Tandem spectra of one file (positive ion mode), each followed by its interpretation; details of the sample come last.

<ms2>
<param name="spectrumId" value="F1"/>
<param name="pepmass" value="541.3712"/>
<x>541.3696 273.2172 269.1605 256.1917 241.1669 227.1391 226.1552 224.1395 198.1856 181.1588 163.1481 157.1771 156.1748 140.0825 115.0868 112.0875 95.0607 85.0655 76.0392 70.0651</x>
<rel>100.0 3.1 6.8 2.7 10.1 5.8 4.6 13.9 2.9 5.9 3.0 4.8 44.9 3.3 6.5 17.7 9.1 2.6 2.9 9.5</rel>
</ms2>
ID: Tentative composition C26H49N6O6+. Eluted at 10.8 min.
Fragment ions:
70.0651 C4H8N+
76.0392 C2H6NO2+
85.0655 C5H9O+
95.0607 C5H7N2+
112.0875 C5H10N3+
115.0868 C5H11N2O+
140.0825 C6H10N3O+
156.1748 C10H22N+
163.1481 C12H19+
181.1588 C12H21O+
198.1856 C12H24NO+
224.1395 C11H18N3O2+
226.1552 C11H20N3O2+
227.1391 C11H19N2O3+
256.1917 C14H26NO3+
269.1605 C12H21N4O3+
273.2172 C14H29N2O3+
541.3696 C26H49N6O6+ precursor

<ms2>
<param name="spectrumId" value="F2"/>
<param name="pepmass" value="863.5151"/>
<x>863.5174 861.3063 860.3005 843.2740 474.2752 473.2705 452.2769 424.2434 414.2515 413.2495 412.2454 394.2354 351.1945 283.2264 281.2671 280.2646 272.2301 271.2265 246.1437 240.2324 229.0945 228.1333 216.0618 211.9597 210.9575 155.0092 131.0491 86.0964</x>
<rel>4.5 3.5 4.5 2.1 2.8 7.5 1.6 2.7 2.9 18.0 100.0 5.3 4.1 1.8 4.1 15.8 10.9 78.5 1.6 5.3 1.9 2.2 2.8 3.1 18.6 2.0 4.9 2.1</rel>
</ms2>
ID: Tentative composition C39H72N7O14+. The selected precursor is its M+1 isotope peak. Eluted at 10.8 min.

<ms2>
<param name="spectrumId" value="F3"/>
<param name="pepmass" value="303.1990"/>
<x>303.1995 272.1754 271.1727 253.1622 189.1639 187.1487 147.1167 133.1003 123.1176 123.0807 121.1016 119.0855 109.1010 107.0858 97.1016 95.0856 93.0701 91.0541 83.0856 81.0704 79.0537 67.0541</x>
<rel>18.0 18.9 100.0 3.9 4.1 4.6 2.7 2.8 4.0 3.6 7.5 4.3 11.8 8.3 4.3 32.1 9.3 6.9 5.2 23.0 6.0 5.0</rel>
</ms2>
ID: Precursor loses CH4O to 271.1727. Formula candidates: C16H31O3S+ (87% of fragment height). If C16H31O3S+: peaks explained: 271.1727 C15H27O2S+, 189.1639 C14H21+, 187.1487 C14H19+, 121.1016 C9H13+, 119.0855 C9H11+, 109.1010 C8H13+, 107.0858 C8H11+, 97.1016 C7H13+, 95.0856 C7H11+, 93.0701 C7H9+, 91.0541 C7H7+, 83.0856 C6H11+, 81.0704 C6H9+, 79.0537 C6H7+, 67.0541 C5H7+. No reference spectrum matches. Eluted at 11.0 min.

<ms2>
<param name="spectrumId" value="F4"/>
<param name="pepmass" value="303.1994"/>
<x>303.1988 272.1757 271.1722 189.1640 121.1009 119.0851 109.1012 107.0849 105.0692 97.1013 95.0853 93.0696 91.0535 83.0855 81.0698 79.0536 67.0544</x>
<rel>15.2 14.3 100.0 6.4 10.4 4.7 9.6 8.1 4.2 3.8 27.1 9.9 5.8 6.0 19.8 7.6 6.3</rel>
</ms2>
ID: Precursor loses CH4O to 271.1722. Fragments with one fitting formula: 109.1012 C8H13+, 95.0853 C7H11+, 93.0696 C7H9+, 83.0855 C6H11+, 81.0698 C6H9+, 79.0536 C6H7+, 67.0544 C5H7+. Formula candidates: C16H31O3S+ (85% of fragment height). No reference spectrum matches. Eluted at 11.0 min.

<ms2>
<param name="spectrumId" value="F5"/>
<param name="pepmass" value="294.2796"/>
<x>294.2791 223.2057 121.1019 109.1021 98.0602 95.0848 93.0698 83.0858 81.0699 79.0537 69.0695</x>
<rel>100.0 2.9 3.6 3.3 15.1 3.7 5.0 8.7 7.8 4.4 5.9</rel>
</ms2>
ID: Ion C19H36NO+, likely [M+H]+ of C19H35NO; structure open. Eluted at 11.1 min.
Fragment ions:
69.0695 C5H9+
79.0537 C6H7+
81.0699 C6H9+
83.0858 C6H11+
93.0698 C7H9+
95.0848 C7H11+
98.0602 C5H8NO+
109.1021 C8H13+
121.1019 C9H13+
223.2057 C15H27O+
294.2791 C19H36NO+ precursor
Ranked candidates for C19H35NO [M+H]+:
CCCCCCC=CCCCCCCCCC1=NCCO1 (in silico), p=19%
not listed, p=81%

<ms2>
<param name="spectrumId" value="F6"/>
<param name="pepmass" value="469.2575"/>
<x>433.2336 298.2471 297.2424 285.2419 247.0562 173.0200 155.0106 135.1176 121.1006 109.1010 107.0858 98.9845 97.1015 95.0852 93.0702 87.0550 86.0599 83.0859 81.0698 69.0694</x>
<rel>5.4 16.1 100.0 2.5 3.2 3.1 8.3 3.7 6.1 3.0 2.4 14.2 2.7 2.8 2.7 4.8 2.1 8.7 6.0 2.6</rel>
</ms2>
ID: Ion C21H42O9P+, likely [M+H]+ of C21H41O9P; structure open. Likely class: Glycerophospholipids. Eluted at 11.0 min.
Fragment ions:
81.0698 C6H9+
83.0859 C6H11+
98.9845 H4O4P+
121.1006 C9H13+
155.0106 C3H8O5P+
297.2424 C18H33O3+
433.2336 C21H38O7P+

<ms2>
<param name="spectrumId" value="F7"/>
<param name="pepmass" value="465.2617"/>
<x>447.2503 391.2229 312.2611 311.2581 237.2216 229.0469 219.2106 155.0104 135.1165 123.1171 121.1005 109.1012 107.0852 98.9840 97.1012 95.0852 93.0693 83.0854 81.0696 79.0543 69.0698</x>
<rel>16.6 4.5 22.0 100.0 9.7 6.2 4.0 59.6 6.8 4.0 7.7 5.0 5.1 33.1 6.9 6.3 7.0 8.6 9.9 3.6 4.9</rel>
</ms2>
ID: A weak lead: LPG 16:1, C22H43O9P, [M+H-H2O]+. Eluted at 11.0 min.
Fragment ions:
69.0698 C5H9+
81.0696 C6H9+
83.0854 C6H11+
93.0693 C7H9+
95.0852 C7H11+
97.1012 C7H13+
98.9840 H4O4P+
107.0852 C8H11+
109.1012 C8H13+
121.1005 C9H13+
123.1171 C9H15+
135.1165 C10H15+
155.0104 C3H8O5P+
229.0469 C6H14O7P+
237.2216 C16H29O+
311.2581 C19H35O3+
391.2229 C19H36O6P+
447.2503 C22H40O7P+

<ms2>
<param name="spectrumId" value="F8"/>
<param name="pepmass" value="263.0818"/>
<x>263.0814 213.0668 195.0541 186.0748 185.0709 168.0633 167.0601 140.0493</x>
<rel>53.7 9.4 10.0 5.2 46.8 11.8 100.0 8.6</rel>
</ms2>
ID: Tentatively furan-2-yl(9H-pyrido[3,4-b]indol-1-yl)methanone, O=C(c1ccco1)c1nccc2c1[nH]c1ccccc12 (C16H10N2O2, [M+H]+). Eluted at 10.9 min.
Fragment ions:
140.0493 C10H6N+
167.0601 C11H7N2+
213.0668 C12H9N2O2+
263.0814 C16H11N2O2+ precursor
Ranked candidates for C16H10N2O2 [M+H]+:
furan-2-yl(9H-pyrido[3,4-b]indol-1-yl)methanone, O=C(c1ccco1)c1nccc2c1[nH]c1ccccc12, p=66%
furan-2-yl(pyrrolo[1,2-a]quinoxalin-4-yl)methanone, O=C(c1ccco1)c1nc2ccccc2n2cccc12, p=3%
not listed, p=31%

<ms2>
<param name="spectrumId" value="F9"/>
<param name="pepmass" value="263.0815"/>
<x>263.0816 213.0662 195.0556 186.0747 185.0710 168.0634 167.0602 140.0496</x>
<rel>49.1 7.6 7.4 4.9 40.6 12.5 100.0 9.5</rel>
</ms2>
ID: Tentatively furan-2-yl(9H-pyrido[3,4-b]indol-1-yl)methanone, O=C(c1ccco1)c1nccc2c1[nH]c1ccccc12 (C16H10N2O2, [M+H]+). Eluted at 11.1 min.
Fragment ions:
140.0496 C10H6N+
167.0602 C11H7N2+
195.0556 C12H7N2O+
213.0662 C12H9N2O2+
263.0816 C16H11N2O2+ precursor
Ranked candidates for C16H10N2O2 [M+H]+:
furan-2-yl(9H-pyrido[3,4-b]indol-1-yl)methanone, O=C(c1ccco1)c1nccc2c1[nH]c1ccccc12, p=66%
furan-2-yl(pyrrolo[1,2-a]quinoxalin-4-yl)methanone, O=C(c1ccco1)c1nc2ccccc2n2cccc12, p=3%
not listed, p=31%

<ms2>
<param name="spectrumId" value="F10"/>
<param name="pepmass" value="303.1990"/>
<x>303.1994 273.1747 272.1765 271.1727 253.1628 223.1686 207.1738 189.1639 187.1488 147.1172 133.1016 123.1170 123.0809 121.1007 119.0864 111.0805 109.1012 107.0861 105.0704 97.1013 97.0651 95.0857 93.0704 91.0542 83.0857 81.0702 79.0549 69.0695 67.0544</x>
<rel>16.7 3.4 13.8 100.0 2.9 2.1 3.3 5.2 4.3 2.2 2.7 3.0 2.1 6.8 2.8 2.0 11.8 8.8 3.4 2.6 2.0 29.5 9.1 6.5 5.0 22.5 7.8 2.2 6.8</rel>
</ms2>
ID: Precursor loses CH4O to 271.1727. Formula candidates: C16H31O3S+ (84% of fragment height). If C16H31O3S+: fragments: 271.1727 C15H27O2S+, 189.1639 C14H21+, 187.1488 C14H19+, 121.1007 C9H13+, 109.1012 C8H13+, 107.0861 C8H11+, 95.0857 C7H11+, 93.0704 C7H9+, 91.0542 C7H7+, 83.0857 C6H11+, 81.0702 C6H9+, 79.0549 C6H7+, 67.0544 C5H7+. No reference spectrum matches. Eluted at 11.0 min.

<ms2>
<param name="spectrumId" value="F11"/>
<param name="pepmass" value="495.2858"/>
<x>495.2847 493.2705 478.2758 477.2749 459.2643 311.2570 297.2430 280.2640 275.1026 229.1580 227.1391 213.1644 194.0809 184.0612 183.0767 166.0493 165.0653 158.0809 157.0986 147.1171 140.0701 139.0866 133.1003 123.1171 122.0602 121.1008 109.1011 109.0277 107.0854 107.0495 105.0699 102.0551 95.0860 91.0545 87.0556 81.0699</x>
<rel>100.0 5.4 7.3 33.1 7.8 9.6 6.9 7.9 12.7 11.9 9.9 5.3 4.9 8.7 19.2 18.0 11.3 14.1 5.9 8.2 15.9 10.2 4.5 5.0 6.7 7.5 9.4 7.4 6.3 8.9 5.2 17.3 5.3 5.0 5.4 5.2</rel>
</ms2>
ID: Tentative composition C29H39N2O5+. Likely class: Prenol lipids. Eluted at 11.0 min.
Fragment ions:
81.0699 C6H9+
87.0556 C3H7N2O+
91.0545 C7H7+
95.0860 C7H11+
102.0551 C4H8NO2+
105.0699 C8H9+
107.0495 C7H7O+
107.0854 C8H11+
109.0277 C6H5O2+
109.1011 C8H13+
121.1008 C9H13+
122.0602 C7H8NO+
123.1171 C9H15+
133.1003 C10H13+
139.0866 C7H11N2O+
140.0701 C7H10NO2+
147.1171 C11H15+
158.0809 C7H12NO3+
165.0653 C8H9N2O2+
166.0493 C8H8NO3+
183.0767 C8H11N2O3+
184.0612 C8H10NO4+
194.0809 C10H12NO3+
213.1644 C16H21+
227.1391 C11H19N2O3+
229.1580 C16H21O+
275.1026 C14H15N2O4+
297.2430 C18H33O3+
459.2643 C29H35N2O3+
477.2749 C29H37N2O4+
495.2847 C29H39N2O5+ precursor
Ranked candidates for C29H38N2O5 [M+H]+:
Ikarugamycin epoxide, CCC1C(C)CC2C3CC4C=CC(O)=C5C(=O)NC(CCCNC(=O)C=CCC4C3C3OC3C12)C5=O, p=21%
Butremycin, CCC1C(C)CC2C1C=CC1C3CC=CC(=O)NCCC(O)C4NC(=O)C(=C(O)C=CC3CC12)C4=O, p=4%
not listed, p=75%

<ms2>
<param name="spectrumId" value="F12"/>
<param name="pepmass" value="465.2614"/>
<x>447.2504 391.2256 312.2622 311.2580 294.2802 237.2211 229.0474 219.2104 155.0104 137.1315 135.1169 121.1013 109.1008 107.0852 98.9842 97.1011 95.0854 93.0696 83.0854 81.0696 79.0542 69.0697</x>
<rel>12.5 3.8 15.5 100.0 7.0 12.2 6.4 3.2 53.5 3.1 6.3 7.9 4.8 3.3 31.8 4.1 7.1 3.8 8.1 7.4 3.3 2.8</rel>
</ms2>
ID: Tentative composition C22H42O8P+. A better scan would help confirm this. Eluted at 11.0 min.
Fragment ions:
81.0696 C6H9+
83.0854 C6H11+
95.0854 C7H11+
97.1011 C7H13+
98.9842 H4O4P+
109.1008 C8H13+
121.1013 C9H13+
135.1169 C10H15+
155.0104 C3H8O5P+
229.0474 C6H14O7P+
237.2211 C16H29O+
311.2580 C19H35O3+
447.2504 C22H40O7P+

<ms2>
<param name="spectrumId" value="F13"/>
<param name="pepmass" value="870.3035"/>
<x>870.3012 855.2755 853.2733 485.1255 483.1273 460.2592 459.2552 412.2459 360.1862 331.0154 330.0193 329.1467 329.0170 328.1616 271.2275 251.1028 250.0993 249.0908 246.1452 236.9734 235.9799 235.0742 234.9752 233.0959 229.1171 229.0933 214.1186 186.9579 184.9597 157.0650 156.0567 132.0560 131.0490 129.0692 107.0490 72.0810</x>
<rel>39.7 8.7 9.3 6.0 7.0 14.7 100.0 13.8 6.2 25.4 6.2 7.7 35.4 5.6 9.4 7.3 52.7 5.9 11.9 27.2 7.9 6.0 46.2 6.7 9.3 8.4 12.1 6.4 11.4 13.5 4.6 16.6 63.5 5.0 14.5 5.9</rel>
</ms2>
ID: [M+H]+ of C40H52BrN7O10; a weak lead is Bromoalterochromide B', CC(C)CC1NC(=O)C(CC(N)=O)NC(=O)C(CC(N)=O)NC(=O)C(C(C)C)NC(=O)C(NC(=O)C=CC=CC=CC=CC=Cc2ccc(O)c(Br)c2)C(C)OC1=O or something close to it. Likely class: Peptidomimetics. Eluted at 10.9 min.
Fragment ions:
72.0810 C4H10N+
107.0490 C7H7O+
129.0692 C10H9+
131.0490 C9H7O+
132.0560 C7H6N3+
157.0650 C11H9O+
184.9597 C7H6BrO+
214.1186 C9H16N3O3+
229.0933 C8H13N4O4+
233.0959 C17H13O+
234.9752 C11H8BrO+
249.0908 C17H13O2+
250.0993 C17H14O2+•
271.2275 C16H31O3+
328.1616 C13H22N5O5+
329.0170 C17H14BrO2+
360.1862 C13H30NO10+
412.2459 C21H30N7O2+
853.2733 C40H50BrN6O10+
870.3012 C40H53BrN7O10+ precursor

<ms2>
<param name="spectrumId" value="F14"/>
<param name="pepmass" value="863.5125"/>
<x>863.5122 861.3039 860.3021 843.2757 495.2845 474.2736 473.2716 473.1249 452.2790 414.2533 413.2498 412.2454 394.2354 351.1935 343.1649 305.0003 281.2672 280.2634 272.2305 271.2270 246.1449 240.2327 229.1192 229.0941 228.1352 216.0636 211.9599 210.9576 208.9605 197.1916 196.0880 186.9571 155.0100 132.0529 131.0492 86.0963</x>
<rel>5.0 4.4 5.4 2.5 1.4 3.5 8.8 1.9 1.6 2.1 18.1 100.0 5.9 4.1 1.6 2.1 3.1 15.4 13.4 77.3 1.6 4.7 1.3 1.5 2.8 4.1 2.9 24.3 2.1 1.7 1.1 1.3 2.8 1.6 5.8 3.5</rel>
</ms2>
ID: Tentative composition C39H72N7O14+. The selected precursor is its M+1 isotope peak. Eluted at 10.8 min.

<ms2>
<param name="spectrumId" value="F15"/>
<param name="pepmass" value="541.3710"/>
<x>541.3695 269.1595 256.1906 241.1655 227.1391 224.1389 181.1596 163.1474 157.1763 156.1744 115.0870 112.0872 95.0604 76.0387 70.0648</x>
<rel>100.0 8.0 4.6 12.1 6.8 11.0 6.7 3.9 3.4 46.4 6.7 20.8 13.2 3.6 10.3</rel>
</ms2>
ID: Tentative composition C26H49N6O6+. Eluted at 10.8 min.
Fragment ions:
70.0648 C4H8N+
76.0387 C2H6NO2+
95.0604 C5H7N2+
112.0872 C5H10N3+
115.0870 C5H11N2O+
156.1744 C10H22N+
163.1474 C12H19+
181.1596 C12H21O+
224.1389 C11H18N3O2+
227.1391 C11H19N2O3+
241.1655 C11H21N4O2+
256.1906 C14H26NO3+
541.3695 C26H49N6O6+ precursor

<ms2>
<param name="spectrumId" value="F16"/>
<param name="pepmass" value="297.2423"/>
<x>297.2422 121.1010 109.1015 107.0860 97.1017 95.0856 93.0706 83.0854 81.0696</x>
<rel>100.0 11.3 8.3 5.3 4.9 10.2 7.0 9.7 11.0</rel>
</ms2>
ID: Ion formula C18H33O3+; adduct and structure open. A better scan would help confirm this. Eluted at 11.0 min.
Fragment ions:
81.0696 C6H9+
83.0854 C6H11+
93.0706 C7H9+
95.0856 C7H11+
97.1017 C7H13+
107.0860 C8H11+
109.1015 C8H13+
121.1010 C9H13+
297.2422 C18H33O3+ precursor

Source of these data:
Organism: Pseudoalteromonas
MS platform: impact II
This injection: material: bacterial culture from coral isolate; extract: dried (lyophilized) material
Keywords: microbeMAAST, Burkholderia, Virbrio
